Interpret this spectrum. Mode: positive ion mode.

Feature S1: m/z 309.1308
mz = 309.1314 | ab = 100 | id = C14H22NaO6+ (precursor); mz = 95.0863 | ab = 9 | id = C7H11+; mz = 81.0707 | ab = 8 | id = C6H9+; mz = 115.0399 | ab = 6 | id = C5H7O3+ (loss of C9H15NaO3); mz = 97.0906 | ab = 5; mz = 104.9243 | ab = 5; mz = 182.1686 | ab = 5; mz = 84.0445 | ab = 4;
mz = 185.8907 | ab = 4
Annotation: Ion formula probably C14H22NaO6+. This scan alone may not settle the call. RT = 1.2 min

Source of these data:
Organism: Mus musculus
MS platform: Q Exactive Plus
Sample: latitude and longitude as deposited: 35.19 N, 97.44 W; treatment: influenza A virus infection; extract: methanol-water then dichloromethane-methanol; method: C8 reverse phase, positive polarity, ddMS2, Q Exactive Plus; health: influenza; material: lung tissue
Dataset: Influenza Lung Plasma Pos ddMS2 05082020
